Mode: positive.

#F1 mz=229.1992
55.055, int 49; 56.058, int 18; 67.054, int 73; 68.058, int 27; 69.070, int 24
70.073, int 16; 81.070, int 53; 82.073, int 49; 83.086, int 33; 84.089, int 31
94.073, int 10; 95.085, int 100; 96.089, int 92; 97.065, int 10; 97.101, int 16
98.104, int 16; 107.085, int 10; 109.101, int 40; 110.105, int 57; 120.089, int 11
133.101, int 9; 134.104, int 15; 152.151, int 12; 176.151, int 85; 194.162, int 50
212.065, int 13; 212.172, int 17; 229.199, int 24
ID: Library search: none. No confident formula. Neutral losses: NH3 to 212.172, H2O + NH3 to 194.162. Fragments with one fitting formula: 97.101 C7H13+, 83.086 C6H11+, 69.070 C5H9+, 55.055 C4H7+. Eluted at 353 s.

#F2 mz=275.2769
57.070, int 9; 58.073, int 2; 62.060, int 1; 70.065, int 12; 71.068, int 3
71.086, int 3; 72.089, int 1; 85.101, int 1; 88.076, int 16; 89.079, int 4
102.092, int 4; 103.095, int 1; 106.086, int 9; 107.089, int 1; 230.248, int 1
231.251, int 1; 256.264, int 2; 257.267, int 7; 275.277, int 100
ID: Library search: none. No confident formula. Neutral losses: H2O to 257.267. Fragments with one fitting formula: 71.086 C5H11+, 70.065 C4H8N+, 62.060 C2H8NO+, 57.070 C4H9+. Commonly read as 70.065 (proline immonium), though other structures fit. Eluted at 357 s.

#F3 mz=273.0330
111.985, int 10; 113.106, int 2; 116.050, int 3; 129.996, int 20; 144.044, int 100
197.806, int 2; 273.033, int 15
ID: [M+H]+ of C13H8N2O3S, probably Indolokine A5, O=C(O)c1csc(C(=O)c2c[nH]c3ccccc23)n1. Eluted at 323 s.
Annotated peaks: m/z 273.033 precursor; m/z 144.044 C9H6NO+ (*C(=O)c1c[nH]c2ccccc12); m/z 129.996 C4H4NO2S+ (*c1nc(C(=O)O)cs1); m/z 111.985 C4H2NOS+
Candidates for C13H8N2O3S [M+H]+, with the chance of each: Indolokine A5, O=C(O)c1csc(C(=O)c2c[nH]c3ccccc23)n1 (0.74); 1H-indole-3-carbonyl 1,3-thiazole-4-carboxylate, O=C(OC(=O)c1c[nH]c2ccccc12)c1cscn1 (0.03); something else (0.23)

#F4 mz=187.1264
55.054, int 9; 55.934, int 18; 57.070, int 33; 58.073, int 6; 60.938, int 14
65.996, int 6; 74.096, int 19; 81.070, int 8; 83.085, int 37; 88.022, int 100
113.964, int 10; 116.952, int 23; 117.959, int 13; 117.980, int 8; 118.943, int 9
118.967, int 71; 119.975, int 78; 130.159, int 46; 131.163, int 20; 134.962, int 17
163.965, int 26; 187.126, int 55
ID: Ion formula C9H19N2S+; adduct and structure open. This scan alone may not settle the call. Eluted at 332 s.

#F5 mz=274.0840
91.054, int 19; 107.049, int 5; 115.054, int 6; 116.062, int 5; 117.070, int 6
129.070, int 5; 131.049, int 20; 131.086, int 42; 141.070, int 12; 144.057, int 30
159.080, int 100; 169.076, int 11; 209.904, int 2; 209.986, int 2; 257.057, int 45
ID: Tentative composition C11H17NO5P+. Eluted at 319 s.
Annotated peaks: m/z 257.057 C11H14O5P+; m/z 141.070 C11H9+; m/z 131.086 C10H11+; m/z 131.049 C9H7O+; m/z 129.070 C10H9+; m/z 117.070 C9H9+; m/z 115.054 C9H7+; m/z 107.049 C7H7O+; m/z 91.054 C7H7+

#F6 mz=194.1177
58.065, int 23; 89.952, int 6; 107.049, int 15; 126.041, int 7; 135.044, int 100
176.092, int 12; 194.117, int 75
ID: Tentatively (4-carboxyphenyl)methyl-trimethylazanium, C[N+](C)(C)Cc1ccc(C(=O)O)cc1 (C11H16NO2, [M]+). Eluted at 335 s.
Annotated peaks: m/z 194.117 precursor; m/z 135.044 C8H7O2+; m/z 107.049 C7H7O+; m/z 58.065 C3H8N+
Candidates for C11H16NO2 [M]+, with the chance of each: (4-carboxyphenyl)methyl-trimethylazanium, C[N+](C)(C)Cc1ccc(C(=O)O)cc1 (0.57); (3-carboxyphenyl)methyl-trimethylazanium, C[N+](C)(C)Cc1cccc(C(=O)O)c1 (0.06); something else (0.37)

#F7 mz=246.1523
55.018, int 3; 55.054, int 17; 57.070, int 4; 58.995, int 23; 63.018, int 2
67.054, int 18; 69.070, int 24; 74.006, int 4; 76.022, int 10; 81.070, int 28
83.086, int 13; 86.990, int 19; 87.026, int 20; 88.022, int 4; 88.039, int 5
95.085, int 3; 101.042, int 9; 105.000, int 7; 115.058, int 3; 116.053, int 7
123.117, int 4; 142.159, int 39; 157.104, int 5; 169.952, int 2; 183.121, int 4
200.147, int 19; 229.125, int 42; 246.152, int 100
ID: [M+H]+ of C12H23NO2S, probably 2-octyl-1,3-thiazolidine-4-carboxylic acid, CCCCCCCCC1NC(C(=O)O)CS1. Eluted at 344 s.
Annotated peaks: m/z 246.152 precursor; m/z 229.125 C12H21O2S+; m/z 200.147 C11H22NS+; m/z 157.104 C9H17S+; m/z 142.159 C9H20N+; m/z 123.117 C9H15+; m/z 116.053 C5H10NS+; m/z 115.058 C6H11S+; m/z 105.000 C3H5O2S+; m/z 101.042 C5H9S+; m/z 95.085 C7H11+; m/z 88.039 C3H6NO2+; m/z 88.022 C3H6NS+; m/z 87.026 C4H7S+; m/z 86.990 C3H3OS+; m/z 83.086 C6H11+; m/z 81.070 C6H9+; m/z 76.022 C2H6NS+; m/z 74.006 C2H4NS+; m/z 69.070 C5H9+; m/z 67.054 C5H7+; m/z 58.995 C2H3S+; m/z 57.070 C4H9+ (*CCCC); m/z 55.054 C4H7+; m/z 55.018 C3H3O+
Candidates for C12H23NO2S [M+H]+, with the chance of each: 2-octyl-1,3-thiazolidine-4-carboxylic acid, CCCCCCCCC1NC(C(=O)O)CS1 (0.70); something else (0.30)

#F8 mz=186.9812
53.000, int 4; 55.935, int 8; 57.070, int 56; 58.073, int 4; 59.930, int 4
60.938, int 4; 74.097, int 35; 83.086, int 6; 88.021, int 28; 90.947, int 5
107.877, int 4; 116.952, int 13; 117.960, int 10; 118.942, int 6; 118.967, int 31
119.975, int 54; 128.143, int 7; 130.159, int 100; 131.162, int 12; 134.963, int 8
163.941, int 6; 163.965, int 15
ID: Likely inorganic or metal-containing ion. This scan alone may not settle the call. Eluted at 329 s.

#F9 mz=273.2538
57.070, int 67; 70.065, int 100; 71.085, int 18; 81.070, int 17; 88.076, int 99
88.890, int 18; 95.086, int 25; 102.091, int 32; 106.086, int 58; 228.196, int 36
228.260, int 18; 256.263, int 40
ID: Ion C15H33N2O2+, likely [M+NH4]+ of C15H29NO2; structure open. Eluted at 355 s.
Annotated peaks: m/z 228.196 C13H26NO2+; m/z 106.086 C4H12NO2+; m/z 102.091 C5H12NO+; m/z 95.086 C7H11+; m/z 88.076 C4H10NO+; m/z 81.070 C6H9+; m/z 71.085 C5H11+; m/z 70.065 C4H8N+; m/z 57.070 C4H9+

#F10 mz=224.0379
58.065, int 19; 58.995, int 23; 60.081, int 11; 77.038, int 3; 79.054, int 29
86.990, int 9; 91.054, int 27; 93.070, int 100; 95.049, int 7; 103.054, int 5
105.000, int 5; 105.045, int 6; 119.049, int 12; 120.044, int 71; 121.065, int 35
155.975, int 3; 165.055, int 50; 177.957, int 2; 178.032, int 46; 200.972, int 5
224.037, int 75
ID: Tentatively Dihydroaeruginoic acid, O=C(O)C1CSC(c2ccccc2O)=N1 (C10H9NO3S, [M+H]+). Eluted at 318 s.
Annotated peaks: m/z 224.037 precursor; m/z 178.032 C9H8NOS+; m/z 165.055 C9H9O3+; m/z 121.065 C8H9O+; m/z 120.044 C7H6NO+; m/z 119.049 C8H7O+; m/z 105.000 C3H5O2S+; m/z 103.054 C8H7+; m/z 95.049 C6H7O+; m/z 93.070 C7H9+; m/z 91.054 C7H7+; m/z 86.990 C3H3OS+; m/z 79.054 C6H7+; m/z 58.995 C2H3S+
Candidates for C10H9NO3S [M+H]+, with the chance of each: Dihydroaeruginoic acid, O=C(O)C1CSC(c2ccccc2O)=N1 (0.54); O=C(O)C1CN=C(c2ccc(O)cc2)S1 (0.05); something else (0.41)

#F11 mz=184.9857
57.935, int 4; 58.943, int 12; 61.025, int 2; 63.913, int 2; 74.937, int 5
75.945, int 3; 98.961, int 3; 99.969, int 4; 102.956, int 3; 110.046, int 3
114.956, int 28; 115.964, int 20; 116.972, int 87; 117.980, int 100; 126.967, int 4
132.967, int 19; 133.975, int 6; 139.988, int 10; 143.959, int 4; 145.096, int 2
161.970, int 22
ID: Likely inorganic or metal-containing ion. Eluted at 355 s.

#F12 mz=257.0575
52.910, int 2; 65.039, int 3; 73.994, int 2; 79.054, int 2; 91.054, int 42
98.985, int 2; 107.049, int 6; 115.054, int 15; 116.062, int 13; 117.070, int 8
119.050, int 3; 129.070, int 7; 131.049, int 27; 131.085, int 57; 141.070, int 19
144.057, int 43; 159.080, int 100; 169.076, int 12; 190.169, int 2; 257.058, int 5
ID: Tentative composition C11H14O5P+. Eluted at 319 s.
Annotated peaks: m/z 257.058 precursor; m/z 159.080 C11H11O+; m/z 144.057 C10H8O+•; m/z 141.070 C11H9+; m/z 131.085 C10H11+; m/z 131.049 C9H7O+; m/z 129.070 C10H9+; m/z 117.070 C9H9+; m/z 116.062 C9H8+•; m/z 115.054 C9H7+; m/z 107.049 C7H7O+; m/z 91.054 C7H7+

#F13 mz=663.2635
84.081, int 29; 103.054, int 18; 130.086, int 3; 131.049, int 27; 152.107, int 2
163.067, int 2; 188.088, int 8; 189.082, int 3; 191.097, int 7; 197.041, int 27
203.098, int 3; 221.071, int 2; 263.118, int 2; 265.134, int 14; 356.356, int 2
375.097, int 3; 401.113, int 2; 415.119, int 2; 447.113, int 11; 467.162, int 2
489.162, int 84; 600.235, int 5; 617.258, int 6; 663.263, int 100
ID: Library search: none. No confident formula. Fragments with one fitting formula: 103.054 C8H7+, 84.081 C5H10N+. Commonly read as 84.081 (lysine or pipecolate immonium), though other structures fit. Eluted at 341 s.

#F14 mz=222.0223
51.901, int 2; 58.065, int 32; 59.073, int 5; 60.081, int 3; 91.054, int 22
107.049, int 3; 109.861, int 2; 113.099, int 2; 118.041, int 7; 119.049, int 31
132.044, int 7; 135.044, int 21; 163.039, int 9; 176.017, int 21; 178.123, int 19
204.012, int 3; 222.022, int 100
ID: Ion C10H8NO3S+, likely [M+H]+ of C10H7NO3S; structure open. Eluted at 317 s.
Annotated peaks: m/z 222.022 precursor; m/z 176.017 C9H6NOS+; m/z 163.039 C9H7O3+; m/z 135.044 C8H7O2+; m/z 132.044 C8H6NO+; m/z 119.049 C8H7O+; m/z 118.041 C8H6O+•; m/z 107.049 C7H7O+; m/z 91.054 C7H7+
Candidates for C10H7NO3S [M+H]+, with the chance of each: 4-(4-hydroxyphenyl)-1,3-thiazole-2-carboxylic acid, O=C(O)c1nc(-c2ccc(O)cc2)cs1 (0.07); Aeruginoic acid, O=C(O)c1csc(-c2ccccc2O)n1 (0.05); something else (0.88)

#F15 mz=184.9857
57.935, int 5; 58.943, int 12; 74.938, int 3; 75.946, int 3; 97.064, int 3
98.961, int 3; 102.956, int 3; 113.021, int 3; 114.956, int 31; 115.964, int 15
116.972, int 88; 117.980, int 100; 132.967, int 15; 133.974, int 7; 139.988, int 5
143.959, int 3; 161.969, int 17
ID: Likely inorganic or metal-containing ion. Eluted at 334 s.

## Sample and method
Species: Homo sapiens
Instrument: Q Exactive
Sample: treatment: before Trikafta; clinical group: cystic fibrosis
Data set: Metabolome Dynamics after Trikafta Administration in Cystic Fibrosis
Keywords: Cystic fibrosis, TRIKAFTA
